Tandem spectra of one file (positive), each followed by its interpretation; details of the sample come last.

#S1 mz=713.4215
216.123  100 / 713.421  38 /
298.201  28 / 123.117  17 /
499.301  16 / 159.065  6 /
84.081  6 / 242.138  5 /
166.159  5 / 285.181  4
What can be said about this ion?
Ion formula probably C36H61N2O12+. Confidence 0.67. Eluted at 1.9 min. Collision energy 30.
Fragment ions: m/z 713.421 C36H61N2O12+ precursor; m/z 499.301 C25H43N2O8+; m/z 298.201 C16H28NO4+; m/z 285.181 C14H25N2O4+; m/z 242.138 C12H20NO4+; m/z 216.123 C10H18NO4+; m/z 166.159 C11H20N+; m/z 159.065 C7H11O4+; m/z 123.117 C9H15+; m/z 84.081 C5H10N+

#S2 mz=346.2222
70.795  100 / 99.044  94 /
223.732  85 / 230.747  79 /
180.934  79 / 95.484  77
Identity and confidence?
Composition C17H32NO6+; not identified further. A better scan would help confirm this. Some main peaks are unassigned, so the spectrum may be mixed. Eluted at 1.9 min. Collision energy 30.

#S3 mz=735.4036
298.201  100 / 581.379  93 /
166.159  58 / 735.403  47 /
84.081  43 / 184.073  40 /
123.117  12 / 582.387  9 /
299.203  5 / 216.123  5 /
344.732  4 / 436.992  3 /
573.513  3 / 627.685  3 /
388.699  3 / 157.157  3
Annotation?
Small ions: 166.159 C11H20N+, 84.081 C5H10N+. Often a marker: 84.081 (lysine or pipecolate immonium); isomers are possible. No formula scored well. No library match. Eluted at 1.9 min. Collision energy 30.

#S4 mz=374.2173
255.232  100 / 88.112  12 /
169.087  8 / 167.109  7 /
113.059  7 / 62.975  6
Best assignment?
Ion formula probably C18H32NO7+. Confidence 0.65. The spectrum may be mixed. Eluted at 1.9 min. Collision energy 30.
Fragment ions: m/z 255.232 C16H31O2+; m/z 113.059 C6H9O2+; m/z 88.112 C5H14N+

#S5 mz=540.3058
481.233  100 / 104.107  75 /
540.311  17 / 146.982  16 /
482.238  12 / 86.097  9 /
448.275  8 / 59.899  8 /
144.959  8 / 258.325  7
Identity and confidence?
Composition C26H48NNaO7P+; not identified further. Eluted at 1.9 min. Collision energy 30.

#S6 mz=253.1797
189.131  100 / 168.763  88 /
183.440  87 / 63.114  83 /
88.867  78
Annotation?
Composition C15H25O3+; not identified further. A better scan would help confirm this. Some main peaks are unassigned, so the spectrum may be mixed. The spectrum may be mixed. Eluted at 1.9 min. Collision energy 30.

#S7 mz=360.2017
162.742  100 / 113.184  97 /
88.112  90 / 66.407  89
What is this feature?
Ion formula probably C17H30NO7+. This ion alone may not settle the call. Some main peaks are unassigned, so the spectrum may be mixed. The spectrum may be mixed. Eluted at 1.9 min. Collision energy 30.

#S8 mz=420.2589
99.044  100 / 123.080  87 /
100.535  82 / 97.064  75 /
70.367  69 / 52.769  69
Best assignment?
Ion formula probably C20H38NO8+. Confidence 0.70. Eluted at 1.9 min. Collision energy 30.
Fragment ions: m/z 123.080 C8H11O+; m/z 99.044 C5H7O2+; m/z 97.064 C6H9O+

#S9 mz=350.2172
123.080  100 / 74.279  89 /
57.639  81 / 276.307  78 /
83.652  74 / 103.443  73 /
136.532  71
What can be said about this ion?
Composition C16H32NO7+; not identified further. A better scan would help confirm this. Some main peaks are unassigned, so the spectrum may be mixed. Eluted at 2.0 min. Collision energy 30.

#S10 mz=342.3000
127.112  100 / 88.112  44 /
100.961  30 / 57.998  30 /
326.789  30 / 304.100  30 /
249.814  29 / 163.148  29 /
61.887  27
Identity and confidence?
Ion formula probably C20H40NO3+. The spectrum may be mixed. Eluted at 2.0 min. Collision energy 30.

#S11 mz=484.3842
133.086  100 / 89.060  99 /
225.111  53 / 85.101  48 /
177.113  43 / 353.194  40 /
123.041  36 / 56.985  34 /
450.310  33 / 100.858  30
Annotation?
Tentatively CCCCCCCCCCOCCOCCOCCOCCOCCOCCOCCO or a related isomer (C24H50O8, [M+NH4]+). Confidence 0.59. The spectrum may be mixed. Eluted at 2.0 min. Collision energy 30.
Ranked candidates for C24H50O8 [M+NH4]+: CCCCCCCCCCOCCOCCOCCOCCOCCOCCOCCO 59%; other 41%
Fragment ions: m/z 225.111 C12H17O4+; m/z 133.086 C6H13O3+; m/z 89.060 C4H9O2+; m/z 85.101 C6H13+

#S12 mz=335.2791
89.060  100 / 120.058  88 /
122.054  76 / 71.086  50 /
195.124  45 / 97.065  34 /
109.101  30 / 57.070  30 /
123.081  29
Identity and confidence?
C18H39O5+; most likely C18H38O5 as [M+H]+. No structure assigned. Likely class: Organooxygen compounds. A better scan would help confirm this. Confidence 0.92. The spectrum may be mixed. Eluted at 2.0 min. Collision energy 30.
Ranked candidates for C18H38O5 [M+H]+: 2-[2-[2-(2-decoxyethoxy)ethoxy]ethoxy]ethanol, CCCCCCCCCCOCCOCCOCCOCCO 35%; 2-[2-[2-[2-(8-methylnonoxy)ethoxy]ethoxy]ethoxy]ethanol, CC(C)CCCCCCCOCCOCCOCCOCCO 3%; 2-[2-[2-[2-(3-methylnonoxy)ethoxy]ethoxy]ethoxy]ethanol, CCCCCCC(C)CCOCCOCCOCCOCCO 3%; other 59%
Fragment ions: m/z 109.101 C8H13+; m/z 97.065 C6H9O+; m/z 71.086 C5H11+; m/z 57.070 C4H9+

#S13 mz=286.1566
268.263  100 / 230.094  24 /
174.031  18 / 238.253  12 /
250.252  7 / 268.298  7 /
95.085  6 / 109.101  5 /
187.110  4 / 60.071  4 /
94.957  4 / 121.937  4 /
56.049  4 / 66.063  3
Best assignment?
Small ions: 95.085 C7H11+. No formula scored well. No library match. The spectrum may be mixed. Eluted at 2.0 min. Collision energy 30.

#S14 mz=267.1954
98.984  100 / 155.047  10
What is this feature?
Composition C16H27O3+; not identified further. A better scan would help confirm this. Some main peaks are unassigned, so the spectrum may be mixed. The spectrum may be mixed. Eluted at 2.0 min. Collision energy 30.

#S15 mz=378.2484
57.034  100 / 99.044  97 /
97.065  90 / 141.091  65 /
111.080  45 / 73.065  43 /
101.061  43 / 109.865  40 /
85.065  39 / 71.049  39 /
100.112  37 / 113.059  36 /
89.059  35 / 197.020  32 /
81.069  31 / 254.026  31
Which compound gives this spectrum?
Ion formula probably C18H36NO7+. Confidence 0.63. The spectrum may be mixed. Eluted at 2.0 min. Collision energy 30.
Fragment ions: m/z 141.091 C8H13O2+; m/z 113.059 C6H9O2+; m/z 111.080 C7H11O+; m/z 100.112 C6H14N+; m/z 99.044 C5H7O2+; m/z 97.065 C6H9O+; m/z 89.059 C4H9O2+; m/z 85.065 C5H9O+; m/z 81.069 C6H9+; m/z 73.065 C4H9O+; m/z 71.049 C4H7O+; m/z 57.034 C3H5O+

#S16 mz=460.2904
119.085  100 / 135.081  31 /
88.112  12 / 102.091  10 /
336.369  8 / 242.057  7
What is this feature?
Small ions: 119.085 C9H11+, 102.091 C5H12NO+, 88.112 C5H14N+. No formula scored well. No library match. The spectrum may be mixed. Eluted at 2.0 min. Collision energy 30.

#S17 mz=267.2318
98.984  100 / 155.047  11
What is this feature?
Composition C17H31O2+; not identified further. A better scan would help confirm this. Some main peaks are unassigned, so the spectrum may be mixed. The spectrum may be mixed. Eluted at 2.0 min. Collision energy 30.

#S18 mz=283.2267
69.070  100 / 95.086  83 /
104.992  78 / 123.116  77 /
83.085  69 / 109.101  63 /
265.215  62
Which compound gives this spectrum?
Ion formula probably C17H31O3+. Confidence 0.90. The spectrum may be mixed. Eluted at 2.0 min. Collision energy 30.
Ranked candidates for C17H30O3 [M+H]+: [(4E)-5,9-dimethyldeca-4,8-dienyl] 2-methylpropyl carbonate, CC(C)=CCCC(C)=CCCCOC(=O)OCC(C)C 8%; ethyl 9-(3,3-dimethyloxiran-2-yl)-3,7-dimethylnon-2-enoate, CCOC(=O)C=C(C)CCCC(C)CCC1OC1(C)C 4%; other 88%
Fragment ions: m/z 265.215 C17H29O2+ (loss of H2O); m/z 123.116 C9H15+; m/z 109.101 C8H13+; m/z 95.086 C7H11+; m/z 83.085 C6H11+; m/z 69.070 C5H9+

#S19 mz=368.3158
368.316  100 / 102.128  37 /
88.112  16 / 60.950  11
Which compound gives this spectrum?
Ion formula probably C22H42NO3+. Confidence 0.89. The spectrum may be mixed. Eluted at 2.0 min. Collision energy 30.
Fragment ions: m/z 368.316 C22H42NO3+ precursor; m/z 102.128 C6H16N+; m/z 88.112 C5H14N+

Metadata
Mass spectrometer: Thermo Orbitrap ID-X Tribrid
Method: positive mode lipidomics, C18
Run type: pooled QC
This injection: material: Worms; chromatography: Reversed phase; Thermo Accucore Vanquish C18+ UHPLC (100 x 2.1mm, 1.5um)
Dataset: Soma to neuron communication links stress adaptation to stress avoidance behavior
